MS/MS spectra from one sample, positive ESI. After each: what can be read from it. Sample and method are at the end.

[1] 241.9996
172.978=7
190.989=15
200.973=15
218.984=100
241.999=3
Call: Reads as inorganic or metal-containing ion. Retention 33 s.

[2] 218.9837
84.960=7
116.989=2
134.999=2 "C4H4N2NaS+ (loss of C3O3)"
154.968=3
162.994=3 "C5H4N2NaOS+ (loss of C2O2)"
172.978=6
182.962=2
190.989=20 "C6H4N2NaO2S+ (loss of CO)"
200.973=12
218.984=100 "precursor"
Call: Tentative composition C7H4N2NaO3S+. This spectrum alone may not be enough to confirm it. Retention 33 s.

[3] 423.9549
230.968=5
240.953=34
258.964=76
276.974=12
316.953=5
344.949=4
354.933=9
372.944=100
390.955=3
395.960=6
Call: Reads as inorganic or metal-containing ion. Retention 33 s.

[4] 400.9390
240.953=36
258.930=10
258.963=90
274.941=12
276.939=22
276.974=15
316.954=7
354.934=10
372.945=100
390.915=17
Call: Reads as inorganic or metal-containing ion. Retention 33 s.

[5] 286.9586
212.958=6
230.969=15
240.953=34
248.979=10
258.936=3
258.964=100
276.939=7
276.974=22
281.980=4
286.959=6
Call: Reads as inorganic or metal-containing ion. Retention 33 s.

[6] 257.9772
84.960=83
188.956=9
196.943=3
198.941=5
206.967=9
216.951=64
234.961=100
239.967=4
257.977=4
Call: Reads as inorganic or metal-containing ion. Retention 33 s.

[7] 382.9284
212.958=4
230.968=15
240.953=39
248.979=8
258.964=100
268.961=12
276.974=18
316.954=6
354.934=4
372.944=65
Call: Reads as inorganic or metal-containing ion. Retention 33 s.

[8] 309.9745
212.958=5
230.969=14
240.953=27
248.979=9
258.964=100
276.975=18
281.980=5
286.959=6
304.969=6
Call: Reads as inorganic or metal-containing ion. Retention 33 s.

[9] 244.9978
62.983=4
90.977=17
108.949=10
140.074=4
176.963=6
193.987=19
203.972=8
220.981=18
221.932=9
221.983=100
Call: Reads as inorganic or metal-containing ion. Retention 34 s.

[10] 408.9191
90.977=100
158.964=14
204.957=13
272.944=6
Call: Reads as inorganic or metal-containing ion. Retention 35 s.

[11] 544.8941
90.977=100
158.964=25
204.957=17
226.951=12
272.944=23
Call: Reads as inorganic or metal-containing ion. Retention 35 s.

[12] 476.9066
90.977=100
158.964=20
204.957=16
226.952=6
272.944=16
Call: Reads as inorganic or metal-containing ion. Retention 35 s.

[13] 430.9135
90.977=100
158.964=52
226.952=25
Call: Likely salt cluster ion: C6H6O12Na7+. Retention 35 s.

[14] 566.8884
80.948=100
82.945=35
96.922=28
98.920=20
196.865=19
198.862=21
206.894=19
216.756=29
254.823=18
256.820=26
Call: Reads as inorganic or metal-containing ion. Retention 36 s.

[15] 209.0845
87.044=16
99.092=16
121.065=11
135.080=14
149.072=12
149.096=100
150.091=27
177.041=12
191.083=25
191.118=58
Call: Fragments with one fitting formula: 87.044 C4H7O2+. No confident formula. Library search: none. Retention 38 s.

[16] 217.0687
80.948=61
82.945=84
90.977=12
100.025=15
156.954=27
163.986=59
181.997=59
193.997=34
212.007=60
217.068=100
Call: No confident formula. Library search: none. Retention 39 s.

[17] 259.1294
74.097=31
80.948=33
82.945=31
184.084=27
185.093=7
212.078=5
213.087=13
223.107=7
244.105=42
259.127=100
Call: Fragments with one fitting formula: 74.097 C4H12N+. No confident formula. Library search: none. Retention 39 s.

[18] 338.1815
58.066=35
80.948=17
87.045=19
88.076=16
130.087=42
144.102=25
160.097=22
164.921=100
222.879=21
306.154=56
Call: Likely formula C14H27NO8 ([M+H]+, ion C14H28NO8+). Retention 40 s.

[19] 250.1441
80.948=4
87.045=5 "C4H7O2+"
126.055=3 "C6H8NO2+"
138.055=6 "C7H8NO2+"
176.107=3 "C11H14NO+ (loss of C3H6O2)"
182.081=2 "C9H12NO3+ (loss of C5H8)"
190.123=4 "C12H16NO+ (loss of C2H4O2)"
232.096=3
232.134=5 "C14H18NO2+ (loss of H2O)"
250.144=100 "precursor"
Call: Ion formula C14H20NO3+; adduct and structure open. This scan alone may not settle the call. Retention 40 s.

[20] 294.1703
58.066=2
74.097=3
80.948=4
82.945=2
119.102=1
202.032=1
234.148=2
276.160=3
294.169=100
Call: Tentative composition C16H24NO4+. Retention 40 s.

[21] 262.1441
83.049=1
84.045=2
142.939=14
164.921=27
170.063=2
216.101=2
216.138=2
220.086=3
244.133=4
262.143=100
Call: Tentative composition C15H20NO3+. This scan alone may not settle the call. Retention 41 s.

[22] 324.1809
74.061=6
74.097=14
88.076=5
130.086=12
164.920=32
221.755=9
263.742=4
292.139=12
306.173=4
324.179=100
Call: Fragments with one fitting formula: 130.086 C6H12NO2+, 88.076 C4H10NO+, 74.097 C4H12N+, 74.061 C3H8NO+. No confident formula. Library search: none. Retention 42 s.

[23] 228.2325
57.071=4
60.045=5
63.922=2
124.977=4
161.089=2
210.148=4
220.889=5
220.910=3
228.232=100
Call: Ion formula C14H30NO+; adduct and structure open. This scan alone may not settle the call. Retention 44 s.

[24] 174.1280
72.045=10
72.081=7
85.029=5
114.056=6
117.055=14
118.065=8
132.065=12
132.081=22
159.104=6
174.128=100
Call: Ion formula C12H16N+; adduct and structure open. Retention 44 s.

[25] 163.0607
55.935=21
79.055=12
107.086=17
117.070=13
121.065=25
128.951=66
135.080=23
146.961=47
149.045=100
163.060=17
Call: Fragments with one fitting formula: 149.045 C5H9O5+. No confident formula. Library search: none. Retention 46 s.

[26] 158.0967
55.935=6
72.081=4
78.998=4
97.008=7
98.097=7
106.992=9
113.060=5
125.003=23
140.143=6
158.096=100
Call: No confident formula. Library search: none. Retention 49 s.

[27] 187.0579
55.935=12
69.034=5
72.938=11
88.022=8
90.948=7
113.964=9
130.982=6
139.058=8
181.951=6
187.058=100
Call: Tentative composition C6H12NaO5+. Another ion of the same compound would help confirm this. Retention 49 s.

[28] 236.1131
60.045=19 "C2H6NO+"
84.045=32 "C4H6NO+"
98.060=20 "C5H8NO+"
126.055=75 "C6H8NO2+"
138.055=100 "C7H8NO2+ (loss of C2H10O4)"
144.065=45 "C6H10NO3+ (loss of C3H8O3)"
146.082=15 "C6H12NO3+ (loss of C3H6O3)"
168.065=20 "C8H10NO3+ (loss of CH8O3)"
186.076=16 "C8H12NO4+ (loss of CH6O2)"
218.118=35
Call: Likely Methyl 2-acetamido-2-deoxy-glucopyranoside, COC1OC(CO)C(O)C(O)C1NC(C)=O or a close isomer (C9H17NO6, [M+H]+). Retention 50 s.

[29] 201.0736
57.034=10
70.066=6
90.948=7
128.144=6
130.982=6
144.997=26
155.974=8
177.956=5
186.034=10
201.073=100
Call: Fragments with one fitting formula: 70.066 C4H8N+, 57.034 C3H5O+. Often a marker: 70.066 (proline immonium); isomers are possible. No confident formula. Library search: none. Retention 50 s.

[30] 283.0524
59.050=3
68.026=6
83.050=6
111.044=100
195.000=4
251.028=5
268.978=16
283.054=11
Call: Tentative formulas, best first: C17H12ClO2+ 0.62. Assuming C17H12ClO2+: fragment formulas: 111.044 C6H7O2+, 83.050 C5H7O+. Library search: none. Retention 50 s.

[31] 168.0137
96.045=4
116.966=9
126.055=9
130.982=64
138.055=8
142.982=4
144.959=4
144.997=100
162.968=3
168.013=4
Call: Reads as inorganic or metal-containing ion. This scan alone may not settle the call. Retention 50 s.

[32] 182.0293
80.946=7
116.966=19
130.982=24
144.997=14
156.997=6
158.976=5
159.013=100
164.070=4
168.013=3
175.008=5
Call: Reads as inorganic or metal-containing ion. This scan alone may not settle the call. Retention 51 s.

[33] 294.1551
74.097=32 "C4H12N+"
84.081=30 "C5H10N+"
134.060=52 "C8H8NO+"
138.055=29 "C7H8NO2+"
144.067=31 "C6H10NO3+"
152.071=28 "C8H10NO2+"
160.096=26 "C7H14NO3+"
226.107=27
244.118=42 "C11H18NO5+ (loss of CH6O2)"
262.129=100 "C11H20NO6+ (loss of CH4O)"
Call: Likely formula C12H23NO7 ([M+H]+, ion C12H24NO7+). Class: Organooxygen compounds. Retention 51 s.

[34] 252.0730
104.107=7
136.062=56 "C5H6N5+ protonated adenine"
148.062=8
162.078=100 "C7H8N5+ (loss of C2H2O4)"
188.057=40 "C8H6N5O+ (loss of CH2O2 + H2O)"
192.052=61 "C7H6N5O2+ (loss of C2H4O2)"
192.138=6
206.067=32
234.060=20
252.072=93 "precursor"
Call: [M+H]+ of C9H9N5O4, probably 2-(9H-purin-6-ylamino)butanedioic acid, O=C(O)CC(Nc1ncnc2[nH]cnc12)C(=O)O. Retention 51 s.
Possible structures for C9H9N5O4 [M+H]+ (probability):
0.70 2-(9H-purin-6-ylamino)butanedioic acid, O=C(O)CC(Nc1ncnc2[nH]cnc12)C(=O)O
0.30 none of these

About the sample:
Source given for the study: environmental samples
MS platform: Q Exactive HF
Preparation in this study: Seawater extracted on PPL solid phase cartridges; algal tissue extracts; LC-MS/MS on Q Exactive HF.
Water position: Benthos
Extract: PPL solid phase extraction
Material: seawater dissolved organic matter
Setting: kelp forest site 2
Dataset: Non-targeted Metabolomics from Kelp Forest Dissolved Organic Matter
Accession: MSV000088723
